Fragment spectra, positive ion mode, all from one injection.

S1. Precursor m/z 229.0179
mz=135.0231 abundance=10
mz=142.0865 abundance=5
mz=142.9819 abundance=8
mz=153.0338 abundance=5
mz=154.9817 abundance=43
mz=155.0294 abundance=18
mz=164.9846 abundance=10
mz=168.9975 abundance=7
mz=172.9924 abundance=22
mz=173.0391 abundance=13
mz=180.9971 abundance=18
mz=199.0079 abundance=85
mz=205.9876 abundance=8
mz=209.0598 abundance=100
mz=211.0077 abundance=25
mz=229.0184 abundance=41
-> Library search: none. No confident formula. Neutral losses: H2O to 211.0077, CH2O to 199.0079. Observed at 79 s.

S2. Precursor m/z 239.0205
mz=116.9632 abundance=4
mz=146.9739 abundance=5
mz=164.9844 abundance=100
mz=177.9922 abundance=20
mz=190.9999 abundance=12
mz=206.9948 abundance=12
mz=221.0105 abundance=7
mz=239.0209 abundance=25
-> Reads as iron adduct ion (FeC6H15O6+). Estimated probability 0.93. Observed at 75 s.

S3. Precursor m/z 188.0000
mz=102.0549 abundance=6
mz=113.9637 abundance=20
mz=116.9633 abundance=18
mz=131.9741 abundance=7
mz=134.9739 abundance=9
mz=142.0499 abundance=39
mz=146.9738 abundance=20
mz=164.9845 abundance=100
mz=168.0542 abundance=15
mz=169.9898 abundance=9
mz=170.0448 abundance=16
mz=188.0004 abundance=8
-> Likely inorganic or metal-containing ion. Estimated probability 0.80. Observed at 81 s.

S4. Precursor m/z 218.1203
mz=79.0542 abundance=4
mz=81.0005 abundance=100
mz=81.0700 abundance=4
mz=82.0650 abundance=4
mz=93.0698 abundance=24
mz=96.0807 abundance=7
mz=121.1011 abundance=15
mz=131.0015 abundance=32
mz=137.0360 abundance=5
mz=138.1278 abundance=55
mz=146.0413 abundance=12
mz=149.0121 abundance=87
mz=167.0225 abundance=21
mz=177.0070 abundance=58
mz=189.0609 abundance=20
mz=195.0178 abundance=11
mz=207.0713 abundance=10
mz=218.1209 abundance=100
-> Tentative composition C10H20NO2S+. Observed at 77 s.

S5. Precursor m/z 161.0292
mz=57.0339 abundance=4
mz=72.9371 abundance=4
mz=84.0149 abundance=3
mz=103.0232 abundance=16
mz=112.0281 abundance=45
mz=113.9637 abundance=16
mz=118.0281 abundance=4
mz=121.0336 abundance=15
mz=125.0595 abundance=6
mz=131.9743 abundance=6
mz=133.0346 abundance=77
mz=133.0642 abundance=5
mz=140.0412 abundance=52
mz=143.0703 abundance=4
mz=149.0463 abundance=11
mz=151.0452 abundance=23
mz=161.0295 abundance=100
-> Reads as magnesium adduct ion (MgC5H8NO2Na+). Estimated probability 0.67. Observed at 75 s.

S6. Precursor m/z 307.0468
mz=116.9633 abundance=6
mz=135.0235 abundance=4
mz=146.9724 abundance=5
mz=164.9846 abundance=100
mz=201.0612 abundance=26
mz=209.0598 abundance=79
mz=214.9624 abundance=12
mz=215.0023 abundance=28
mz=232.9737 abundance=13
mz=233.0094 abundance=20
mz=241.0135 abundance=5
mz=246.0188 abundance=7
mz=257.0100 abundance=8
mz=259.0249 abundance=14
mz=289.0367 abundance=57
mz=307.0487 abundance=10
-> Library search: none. Candidate ion formulas, none certain: C13H12N2O5P+ 0.83. The first would be C13H11N2O5P as [M+H]+. Neutral losses: H2O to 289.0367. Observed at 73 s.

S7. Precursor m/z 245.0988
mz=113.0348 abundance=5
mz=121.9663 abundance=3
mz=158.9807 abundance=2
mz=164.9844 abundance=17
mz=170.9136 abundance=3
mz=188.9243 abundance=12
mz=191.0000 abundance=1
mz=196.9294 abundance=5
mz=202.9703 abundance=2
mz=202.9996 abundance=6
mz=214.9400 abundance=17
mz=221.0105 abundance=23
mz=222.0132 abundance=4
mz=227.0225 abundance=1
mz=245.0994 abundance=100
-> Tentative composition C9H18NaO6+. Another ion of the same compound would help confirm this. Observed at 79 s.

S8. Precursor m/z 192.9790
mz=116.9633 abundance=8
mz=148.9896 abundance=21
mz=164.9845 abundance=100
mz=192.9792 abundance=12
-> Likely inorganic or metal-containing ion. Estimated probability 0.80. Observed at 81 s.

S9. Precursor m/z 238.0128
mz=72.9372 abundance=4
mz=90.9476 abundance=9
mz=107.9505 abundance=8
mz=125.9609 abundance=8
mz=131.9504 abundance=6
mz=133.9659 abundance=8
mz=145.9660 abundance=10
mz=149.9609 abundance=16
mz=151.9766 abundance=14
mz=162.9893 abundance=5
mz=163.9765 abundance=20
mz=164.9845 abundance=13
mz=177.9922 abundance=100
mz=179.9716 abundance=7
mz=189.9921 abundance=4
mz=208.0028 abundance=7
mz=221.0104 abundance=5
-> Likely inorganic or metal-containing ion. Estimated probability 0.80. Observed at 82 s.

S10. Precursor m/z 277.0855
mz=123.0232 abundance=20
mz=135.0234 abundance=32
mz=153.0336 abundance=18
mz=164.9848 abundance=15
mz=184.9479 abundance=26
mz=203.0490 abundance=38
mz=213.0705 abundance=6 ion=C17H9+
mz=221.0599 abundance=28 ion=C15H9O2+
mz=229.0645 abundance=7 ion=C17H9O+
mz=235.0265 abundance=12
mz=235.1693 abundance=45
mz=241.0648 abundance=37
mz=247.0745 abundance=13 ion=C17H11O2+
mz=258.0874 abundance=7
mz=259.0754 abundance=100 ion=C18H11O2+
mz=277.0858 abundance=66 ion=precursor
-> Tentative composition C18H13O3+. The call may need more than this one scan. Estimated probability 0.58. Observed at 78 s.
Ranked candidates for C18H14O4 [M+H-H2O]+: 5-ethoxycarbonylphenanthrene-4-carboxylic acid, CCOC(=O)c1cccc2ccc3cccc(C(=O)O)c3c12, p=0.18 | something else, p=0.82

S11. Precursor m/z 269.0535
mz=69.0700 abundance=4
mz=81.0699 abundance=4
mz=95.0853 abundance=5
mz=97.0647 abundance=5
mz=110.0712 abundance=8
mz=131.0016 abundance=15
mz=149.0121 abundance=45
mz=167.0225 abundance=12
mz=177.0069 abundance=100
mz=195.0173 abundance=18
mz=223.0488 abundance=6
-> Likely metal adduct ion. Estimated probability 0.77. Observed at 78 s.

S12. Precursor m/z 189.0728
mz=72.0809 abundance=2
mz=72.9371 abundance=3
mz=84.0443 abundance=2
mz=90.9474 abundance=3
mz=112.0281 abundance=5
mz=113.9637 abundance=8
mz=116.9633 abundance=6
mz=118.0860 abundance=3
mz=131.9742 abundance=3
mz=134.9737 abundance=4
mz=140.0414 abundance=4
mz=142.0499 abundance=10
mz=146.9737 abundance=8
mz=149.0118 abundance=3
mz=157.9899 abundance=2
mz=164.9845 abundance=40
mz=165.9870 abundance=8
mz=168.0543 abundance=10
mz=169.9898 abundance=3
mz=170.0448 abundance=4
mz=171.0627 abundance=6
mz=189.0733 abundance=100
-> Ion formula C6H14NaO5+; adduct and structure open. Another ion of the same compound would help confirm this. Observed at 78 s.

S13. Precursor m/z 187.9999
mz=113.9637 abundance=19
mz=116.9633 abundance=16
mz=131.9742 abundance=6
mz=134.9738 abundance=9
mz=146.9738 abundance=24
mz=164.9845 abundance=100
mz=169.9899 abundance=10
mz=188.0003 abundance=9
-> Likely inorganic or metal-containing ion. Estimated probability 0.80. Observed at 74 s.

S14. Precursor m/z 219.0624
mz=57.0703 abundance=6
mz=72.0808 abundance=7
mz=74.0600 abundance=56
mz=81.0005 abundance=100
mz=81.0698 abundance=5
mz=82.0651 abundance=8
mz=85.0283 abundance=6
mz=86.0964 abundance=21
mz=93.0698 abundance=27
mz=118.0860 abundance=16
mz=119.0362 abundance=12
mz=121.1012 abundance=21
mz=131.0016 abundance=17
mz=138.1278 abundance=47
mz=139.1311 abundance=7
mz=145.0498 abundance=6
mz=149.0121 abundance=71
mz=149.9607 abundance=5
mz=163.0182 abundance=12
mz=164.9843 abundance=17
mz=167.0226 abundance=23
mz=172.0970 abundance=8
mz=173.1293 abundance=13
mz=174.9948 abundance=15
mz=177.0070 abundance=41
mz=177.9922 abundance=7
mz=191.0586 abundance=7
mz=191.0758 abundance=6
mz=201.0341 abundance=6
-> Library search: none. No confident formula. Small ions: 145.0498 C6H9O4+, 93.0698 C7H9+, 86.0964 C5H12N+, 85.0283 C4H5O2+, 82.0651 C5H8N+, 81.0698 C6H9+, 74.0600 C3H8NO+, 72.0808 C4H10N+, 57.0703 C4H9+. Often a marker: 86.0964 (leucine or isoleucine immonium); isomers are possible. Observed at 80 s.

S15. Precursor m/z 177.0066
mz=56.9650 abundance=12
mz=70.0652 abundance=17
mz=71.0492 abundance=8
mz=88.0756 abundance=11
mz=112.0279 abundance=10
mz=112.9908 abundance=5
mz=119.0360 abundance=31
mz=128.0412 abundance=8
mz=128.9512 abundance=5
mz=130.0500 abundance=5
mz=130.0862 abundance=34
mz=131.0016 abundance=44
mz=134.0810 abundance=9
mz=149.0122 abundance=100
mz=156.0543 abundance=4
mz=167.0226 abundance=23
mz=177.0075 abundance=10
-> Likely metal adduct ion. Estimated probability 0.84. Observed at 79 s.

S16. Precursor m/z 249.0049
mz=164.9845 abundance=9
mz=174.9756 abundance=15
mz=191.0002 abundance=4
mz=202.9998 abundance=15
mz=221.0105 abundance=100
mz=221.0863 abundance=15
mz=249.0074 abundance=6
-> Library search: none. Candidate ion formulas, none certain: C11H6ClN2O3+ 0.35; C8H9O7S+ 0.12. Neutral losses: CO to 221.0105, CH2O2 to 202.9998. Observed at 78 s.

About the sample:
Species: Ursus arctos
MS platform: Q Exactive
Study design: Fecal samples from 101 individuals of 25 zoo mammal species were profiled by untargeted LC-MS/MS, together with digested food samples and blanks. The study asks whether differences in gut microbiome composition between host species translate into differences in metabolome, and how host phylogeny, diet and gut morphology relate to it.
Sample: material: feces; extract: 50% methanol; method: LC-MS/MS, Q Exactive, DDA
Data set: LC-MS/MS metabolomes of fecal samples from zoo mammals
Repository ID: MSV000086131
